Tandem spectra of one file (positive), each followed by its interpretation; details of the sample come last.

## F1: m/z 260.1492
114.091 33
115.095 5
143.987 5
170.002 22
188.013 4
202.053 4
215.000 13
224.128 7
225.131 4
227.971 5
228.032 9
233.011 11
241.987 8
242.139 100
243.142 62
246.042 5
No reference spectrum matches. Formula: undetermined. Losses from the precursor: H2O to 242.139, C6H10O4 to 114.091. Retention 1531 s.

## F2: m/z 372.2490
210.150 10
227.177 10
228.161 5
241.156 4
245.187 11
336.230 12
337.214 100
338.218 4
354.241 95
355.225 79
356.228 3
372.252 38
Ion C18H34N3O5+, likely [M+H]+ of C18H33N3O5; structure open. (p = 0.78). Retention 1728 s.
Annotated peaks: 210.150 C12H20NO2+ loss of C6H14N2O3 | 227.177 C12H23N2O2+ loss of C6H11NO3 | 228.161 C12H22NO3+ loss of C6H12N2O2 | 245.187 C12H25N2O3+ loss of C6H9NO2 | 336.230 C18H30N3O3+ loss of 2 H2O | 337.214 C18H29N2O4+ loss of H2O + NH3 | 354.241 C18H32N3O4+ loss of H2O | 355.225 C18H31N2O5+ loss of NH3 | 372.252 C18H34N3O5+ (precursor)

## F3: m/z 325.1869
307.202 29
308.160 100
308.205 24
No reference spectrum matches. Candidate ion formulas, none certain: C15H25N4O4+ (57% of fragment height). If right, neutral C15H24N4O4, [M+H]+. Losses from the precursor: NH3 to 308.160. Retention 1586 s.

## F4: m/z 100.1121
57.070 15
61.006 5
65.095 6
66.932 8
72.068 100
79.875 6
Best ion formula, uncertain: C6H14N+. May be an in-source fragment. Much of the strong signal is not assigned to this ion. Retention 1667 s.

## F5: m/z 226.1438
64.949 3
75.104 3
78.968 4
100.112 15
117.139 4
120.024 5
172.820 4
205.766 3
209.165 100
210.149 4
Best ion formula, uncertain: C12H20NO3+. This ion alone may not settle the call. Much of the strong signal is not assigned to this ion. Retention 1757 s.

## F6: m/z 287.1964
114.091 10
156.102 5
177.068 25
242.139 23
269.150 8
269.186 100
Tentatively 6-(6-acetamidohexanoylamino)hexanoic acid, CC(=O)NCCCCCC(=O)NCCCCCC(=O)O or a related isomer (C14H26N2O4, [M+H]+). (p = 0.50). Retention 1654 s.
Annotated peaks: 114.091 C6H12NO+ loss of C8H15NO3 | 156.102 C8H14NO2+ loss of C6H13NO2 | 242.139 C12H20NO4+ loss of C2H7N | 269.186 C14H25N2O3+ loss of H2O
Candidates for C14H26N2O4 [M+H]+, with the chance of each: 6-(6-acetamidohexanoylamino)hexanoic acid, CC(=O)NCCCCCC(=O)NCCCCCC(=O)O (0.36) | none of these (0.64)

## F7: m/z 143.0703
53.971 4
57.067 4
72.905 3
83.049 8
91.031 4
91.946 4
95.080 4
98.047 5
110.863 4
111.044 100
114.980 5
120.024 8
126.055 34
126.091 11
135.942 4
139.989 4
Ion C7H11O3+, likely [M+H]+ of C7H10O3; structure open. (p = 0.82). Retention 1511 s.
Annotated peaks: 83.049 C5H7O+ loss of C2H4O2 | 111.044 C6H7O2+ loss of CH4O
Candidates for C7H10O3 [M+H]+, with the chance of each: mesifurane, COC1=C(C)OC(C)C1=O (0.44) | none of these (0.56)

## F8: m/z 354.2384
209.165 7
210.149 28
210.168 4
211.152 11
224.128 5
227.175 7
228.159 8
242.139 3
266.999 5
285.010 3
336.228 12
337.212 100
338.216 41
Ion C18H32N3O4+, likely [M+H]+ of C18H31N3O4; structure open. (p = 0.74). Retention 1601 s.
Annotated peaks: 209.165 C12H21N2O+ loss of C6H11NO3 | 210.149 C12H20NO2+ loss of C6H12N2O2 | 224.128 C12H18NO3+ loss of C6H14N2O | 227.175 C12H23N2O2+ loss of C6H9NO2 | 228.159 C12H22NO3+ loss of C6H10N2O | 336.228 C18H30N3O3+ loss of H2O | 337.212 C18H29N2O4+ loss of NH3

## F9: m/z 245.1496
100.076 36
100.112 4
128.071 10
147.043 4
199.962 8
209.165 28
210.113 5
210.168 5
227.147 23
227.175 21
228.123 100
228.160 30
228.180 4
Best ion formula, uncertain: C11H21N2O4+. (p = 0.80). Retention 1528 s.
Annotated peaks: 100.076 C5H10NO+ loss of C6H11NO3 | 128.071 C6H10NO2+ loss of C5H11NO2 | 210.113 C11H16NO3+ loss of H2O + NH3 | 228.123 C11H18NO4+ loss of NH3

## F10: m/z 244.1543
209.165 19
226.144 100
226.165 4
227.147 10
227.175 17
Best ion formula, uncertain: C12H22NO4+. (p = 0.74). Retention 1518 s.
Annotated peaks: 226.144 C12H20NO3+ loss of H2O

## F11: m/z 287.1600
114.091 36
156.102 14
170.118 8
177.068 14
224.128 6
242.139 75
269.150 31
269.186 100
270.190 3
Best ion formula, uncertain: C13H23N2O5+. (p = 0.81). Retention 1624 s.
Annotated peaks: 114.091 C6H12NO+ loss of C7H11NO4 | 156.102 C8H14NO2+ loss of C5H9NO3 | 170.118 C9H16NO2+ loss of C4H7NO3 | 224.128 C12H18NO3+ loss of CH5NO2 | 242.139 C12H20NO4+ loss of CH3NO | 269.150 C13H21N2O4+ loss of H2O

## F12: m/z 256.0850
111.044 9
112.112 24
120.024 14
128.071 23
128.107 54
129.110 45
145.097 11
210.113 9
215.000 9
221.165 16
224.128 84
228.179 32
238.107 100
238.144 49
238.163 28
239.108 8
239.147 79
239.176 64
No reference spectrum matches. Formula: undetermined. Low-mass fragments fit 112.112 C7H14N+. Retention 1596 s.

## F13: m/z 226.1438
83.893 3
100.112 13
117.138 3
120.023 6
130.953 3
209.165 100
Composition C12H20NO3+; not identified further. This ion alone may not settle the call. Much of the strong signal is not assigned to this ion. Retention 1686 s.

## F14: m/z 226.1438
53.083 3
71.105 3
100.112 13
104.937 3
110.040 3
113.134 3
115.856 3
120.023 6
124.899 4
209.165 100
Best ion formula, uncertain: C12H20NO3+. This ion alone may not settle the call. Much of the strong signal is not assigned to this ion. Retention 1551 s.

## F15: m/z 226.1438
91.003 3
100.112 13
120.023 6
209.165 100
Composition C12H20NO3+; not identified further. This ion alone may not settle the call. Much of the strong signal is not assigned to this ion. Retention 1517 s.

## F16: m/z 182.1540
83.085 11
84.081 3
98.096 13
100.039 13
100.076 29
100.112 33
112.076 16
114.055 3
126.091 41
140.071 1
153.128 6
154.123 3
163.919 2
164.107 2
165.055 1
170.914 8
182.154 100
Ion C11H20NO+, likely [M+H]+ of C11H19NO; structure open. (p = 0.89). Retention 1759 s.
Annotated peaks: 83.085 C6H11+ loss of C5H9NO | 84.081 C5H10N+ loss of C6H10O | 98.096 C6H12N+ loss of C5H8O | 100.076 C5H10NO+ loss of C6H10 | 100.112 C6H14N+ loss of C5H6O | 112.076 C6H10NO+ loss of C5H10 | 126.091 C7H12NO+ loss of C4H8 | 153.128 C10H17O+ loss of CH3N | 154.123 C9H16NO+ loss of C2H4 | 182.154 C11H20NO+ (precursor)

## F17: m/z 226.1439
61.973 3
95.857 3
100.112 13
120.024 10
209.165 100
Best ion formula, uncertain: C12H20NO3+. This ion alone may not settle the call. Much of the strong signal is not assigned to this ion. Retention 1584 s.

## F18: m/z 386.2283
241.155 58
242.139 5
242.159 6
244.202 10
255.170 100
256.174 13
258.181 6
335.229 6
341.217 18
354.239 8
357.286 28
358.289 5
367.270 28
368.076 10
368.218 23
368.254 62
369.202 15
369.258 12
Best ion formula, uncertain: C18H32N3O6+. (p = 0.80). Retention 1731 s.
Annotated peaks: 241.155 C12H21N2O3+ loss of C6H11NO3 | 242.139 C12H20NO4+ loss of C6H12N2O2 | 244.202 C12H26N3O2+ loss of C6H6O4 | 255.170 C13H23N2O3+ loss of C5H9NO3 | 258.181 C12H24N3O3+ loss of C6H8O3 | 368.218 C18H30N3O5+ loss of H2O | 369.202 C18H29N2O6+ loss of NH3

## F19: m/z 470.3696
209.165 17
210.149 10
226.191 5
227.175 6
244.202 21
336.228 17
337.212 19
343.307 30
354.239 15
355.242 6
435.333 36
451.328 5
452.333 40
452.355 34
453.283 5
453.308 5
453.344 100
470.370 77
Ion C24H48N5O4+, likely [M+H]+ of C24H47N5O4; structure open. (p = 0.86). Retention 1523 s.
Annotated peaks: 209.165 C12H21N2O+ | 210.149 C12H20NO2+ | 226.191 C12H24N3O+ | 227.175 C12H23N2O2+ | 244.202 C12H26N3O2+ | 336.228 C20H32O4+• | 343.307 C18H39N4O2+ loss of C6H9NO2 | 354.239 C18H32N3O4+ loss of C6H16N2 | 435.333 C24H43N4O3+ loss of H2O + NH3 | 452.333 C24H44N4O4+• | 453.344 C24H45N4O4+ loss of NH3 | 470.370 C24H48N5O4+ (precursor)

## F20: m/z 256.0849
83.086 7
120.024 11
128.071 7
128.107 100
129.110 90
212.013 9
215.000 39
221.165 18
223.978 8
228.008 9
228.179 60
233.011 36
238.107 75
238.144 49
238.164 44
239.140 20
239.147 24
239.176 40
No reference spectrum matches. Formula: undetermined. Low-mass fragments fit 83.086 C6H11+. Retention 1493 s.

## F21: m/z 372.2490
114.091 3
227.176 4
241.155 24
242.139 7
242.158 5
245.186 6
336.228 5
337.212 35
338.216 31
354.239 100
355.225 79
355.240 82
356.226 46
Ion C18H34N3O5+, likely [M+H]+ of C18H33N3O5; structure open. Retention 1608 s.

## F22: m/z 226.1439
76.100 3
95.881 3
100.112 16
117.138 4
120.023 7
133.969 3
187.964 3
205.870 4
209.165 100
Composition C12H20NO3+; not identified further. This ion alone may not settle the call. Much of the strong signal is not assigned to this ion. Retention 1653 s.

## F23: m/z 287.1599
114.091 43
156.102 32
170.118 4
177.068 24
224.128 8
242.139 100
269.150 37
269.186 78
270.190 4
Best ion formula, uncertain: C13H23N2O5+. (p = 0.81). Retention 1591 s.
Annotated peaks: 114.091 C6H12NO+ loss of C7H11NO4 | 156.102 C8H14NO2+ loss of C5H9NO3 | 224.128 C12H18NO3+ loss of CH5NO2 | 242.139 C12H20NO4+ loss of CH3NO | 269.150 C13H21N2O4+ loss of H2O

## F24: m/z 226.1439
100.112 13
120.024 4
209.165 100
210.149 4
Best ion formula, uncertain: C12H20NO3+. This ion alone may not settle the call. Much of the strong signal is not assigned to this ion. Retention 1721 s.

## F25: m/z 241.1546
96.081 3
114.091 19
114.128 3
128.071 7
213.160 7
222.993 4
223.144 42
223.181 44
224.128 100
Ion C12H21N2O3+, likely [M+H]+ of C12H20N2O3; structure open. (p = 0.85). Retention 1492 s.
Annotated peaks: 114.091 C6H12NO+ loss of C6H9NO2 | 128.071 C6H10NO2+ loss of C6H11NO | 213.160 C11H21N2O2+ loss of CO | 223.144 C12H19N2O2+ loss of H2O | 224.128 C12H18NO3+ loss of NH3

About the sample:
Source given for the study: environmental samples
Acquired on: LTQ Orbitrap Velos Pro
Health: hydraulic fracturing unimpacted
Setting: East Elk stream
Time: day 0
Treatment: DBNPA biocide
Microcosm type: abiotic
Material: stream water
Dataset: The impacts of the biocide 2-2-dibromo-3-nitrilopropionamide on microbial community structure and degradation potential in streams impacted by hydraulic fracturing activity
